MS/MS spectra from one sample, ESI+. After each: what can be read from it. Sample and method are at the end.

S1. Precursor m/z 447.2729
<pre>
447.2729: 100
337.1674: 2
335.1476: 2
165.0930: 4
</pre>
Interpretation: Composition C24H40NaO6+; not identified further. A better scan would help confirm this. tR 7.3 min.

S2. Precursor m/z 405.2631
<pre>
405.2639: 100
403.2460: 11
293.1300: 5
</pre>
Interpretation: Ion formula probably C22H38NaO5+. A better scan would help confirm this. tR 7.4 min.

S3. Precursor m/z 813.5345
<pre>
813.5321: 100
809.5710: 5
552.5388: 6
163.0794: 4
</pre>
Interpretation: Ion formula probably C42H78NaO13+. Another ion of the same compound would help confirm this. tR 7.7 min.

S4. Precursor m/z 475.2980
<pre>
475.3002: 7 <precursor>
364.1769: 17
363.1734: 63 <C20H28O4P+>
308.1134: 17
307.1097: 100 <C16H20O4P+>
252.0535: 4
251.0468: 67 <C12H12O4P+>
</pre>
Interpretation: Likely formula C28H43O4P ([M+H]+, ion C28H44O4P+). Class: Organic phosphoric acids and derivatives. tR 7.8 min.
Ranked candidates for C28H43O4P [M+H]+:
- bis(2,4-ditert-butylphenyl) hydrogen phosphate, CC(C)(C)c1ccc(OP(=O)(O)Oc2ccc(C(C)(C)C)cc2C(C)(C)C)c(C(C)(C)C)c1 0.30
- bis(2,6-ditert-butylphenyl) hydrogen phosphate, CC(C)(C)c1cccc(C(C)(C)C)c1OP(=O)(O)Oc1c(C(C)(C)C)cccc1C(C)(C)C 0.07
- CC(C)(C)CC(C)(C)c1ccc(OP(=O)(O)Oc2ccc(C(C)(C)CC(C)(C)C)cc2)cc1 0.04
- bis(3,5-ditert-butylphenyl) hydrogen phosphate, CC(C)(C)c1cc(OP(=O)(O)Oc2cc(C(C)(C)C)cc(C(C)(C)C)c2)cc(C(C)(C)C)c1 0.03
- not listed 0.56

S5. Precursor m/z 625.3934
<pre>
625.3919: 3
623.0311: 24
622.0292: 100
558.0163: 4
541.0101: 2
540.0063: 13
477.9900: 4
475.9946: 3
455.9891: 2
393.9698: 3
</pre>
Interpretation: Ion formula probably C34H57O10+. This spectrum alone may not be enough to confirm it. Some main peaks are unassigned, so the spectrum may be mixed. tR 8.2 min.

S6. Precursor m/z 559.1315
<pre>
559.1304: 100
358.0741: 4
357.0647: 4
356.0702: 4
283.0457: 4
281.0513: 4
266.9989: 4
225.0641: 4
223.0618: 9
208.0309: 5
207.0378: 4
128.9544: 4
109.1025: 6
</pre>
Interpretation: Likely siloxane background ion. A better scan would help confirm this. tR 8.3 min.

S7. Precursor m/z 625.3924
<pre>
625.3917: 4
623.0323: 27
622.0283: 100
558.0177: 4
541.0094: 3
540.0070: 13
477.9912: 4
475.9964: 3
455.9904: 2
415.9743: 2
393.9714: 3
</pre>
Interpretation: Ion formula probably C34H57O10+. This spectrum alone may not be enough to confirm it. Some main peaks are unassigned, so the spectrum may be mixed. tR 8.5 min.

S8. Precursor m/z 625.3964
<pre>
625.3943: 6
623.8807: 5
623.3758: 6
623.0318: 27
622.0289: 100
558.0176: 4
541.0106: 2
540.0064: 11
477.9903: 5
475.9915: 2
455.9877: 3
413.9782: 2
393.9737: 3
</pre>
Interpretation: Ion formula probably C34H57O10+. This spectrum alone may not be enough to confirm it. Some main peaks are unassigned, so the spectrum may be mixed. tR 8.9 min.

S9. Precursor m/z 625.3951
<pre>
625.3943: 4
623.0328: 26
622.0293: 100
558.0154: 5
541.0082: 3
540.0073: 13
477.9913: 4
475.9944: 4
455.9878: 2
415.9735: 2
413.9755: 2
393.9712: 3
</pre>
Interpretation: Ion formula probably C34H57O10+. This spectrum alone may not be enough to confirm it. Some main peaks are unassigned, so the spectrum may be mixed. tR 8.9 min.

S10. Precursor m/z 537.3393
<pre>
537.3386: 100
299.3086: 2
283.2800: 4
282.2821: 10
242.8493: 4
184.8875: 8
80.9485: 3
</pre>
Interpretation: Ion formula probably C28H50NaO8+. Another ion of the same compound would help confirm this. tR 9.2 min.

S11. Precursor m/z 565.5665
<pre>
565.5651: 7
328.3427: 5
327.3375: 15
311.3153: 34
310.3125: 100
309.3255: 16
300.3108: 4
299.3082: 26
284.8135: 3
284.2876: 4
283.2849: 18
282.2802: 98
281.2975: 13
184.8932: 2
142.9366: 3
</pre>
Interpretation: Ion formula probably C36H73N2O2+. This spectrum alone may not be enough to confirm it. tR 9.4 min.

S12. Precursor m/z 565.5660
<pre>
565.5667: 7 <precursor>
328.3409: 7
327.3382: 24 <C20H43N2O+>
312.3129: 2
311.3159: 25
310.3111: 100 <C20H40NO+>
309.3270: 17 <C20H41N2+>
300.3112: 5
299.3046: 22
284.2841: 2
283.2822: 31
282.2803: 98 <C18H36NO+>
281.2967: 21 <C18H37N2+>
242.8454: 3
184.8891: 2
</pre>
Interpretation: Likely N-[2-(hexadecanoylamino)ethyl]octadecanamide, CCCCCCCCCCCCCCCCCC(=O)NCCNC(=O)CCCCCCCCCCCCCCC or a close isomer (C36H72N2O2, [M+H]+). Class: Fatty Acyls. tR 9.4 min.
Ranked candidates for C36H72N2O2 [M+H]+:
- N-[2-(hexadecanoylamino)ethyl]octadecanamide, CCCCCCCCCCCCCCCCCC(=O)NCCNC(=O)CCCCCCCCCCCCCCC 0.73
- not listed 0.27

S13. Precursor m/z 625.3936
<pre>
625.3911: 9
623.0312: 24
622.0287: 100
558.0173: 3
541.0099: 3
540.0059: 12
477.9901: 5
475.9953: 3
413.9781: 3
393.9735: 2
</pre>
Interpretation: Ion formula probably C32H58NaO10+. Another ion of the same compound would help confirm this. Some main peaks are unassigned, so the spectrum may be mixed. tR 9.5 min.

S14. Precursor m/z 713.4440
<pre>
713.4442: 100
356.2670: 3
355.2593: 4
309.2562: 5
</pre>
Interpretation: Ion formula probably C36H66NaO12+. Another ion of the same compound would help confirm this. tR 9.6 min.

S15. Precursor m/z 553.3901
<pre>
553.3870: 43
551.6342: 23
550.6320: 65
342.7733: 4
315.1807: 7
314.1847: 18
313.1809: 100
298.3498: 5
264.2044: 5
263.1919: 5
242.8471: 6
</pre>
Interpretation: Ion formula probably C30H58NaO5S+. A better scan would help confirm this. tR 9.9 min.

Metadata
Sample origin: Homo sapiens
Mass spectrometer: maXis
Preparation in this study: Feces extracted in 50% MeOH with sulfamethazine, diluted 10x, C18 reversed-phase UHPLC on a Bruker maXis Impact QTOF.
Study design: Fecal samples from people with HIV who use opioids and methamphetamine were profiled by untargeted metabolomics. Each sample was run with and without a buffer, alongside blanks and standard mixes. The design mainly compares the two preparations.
Sample: clinical group: HIV infection with opioid and methamphetamine addiction; extract: 50% methanol; material: feces; treatment: with buffer; method: C18 RP-UHPLC, Bruker maXis Impact
Study: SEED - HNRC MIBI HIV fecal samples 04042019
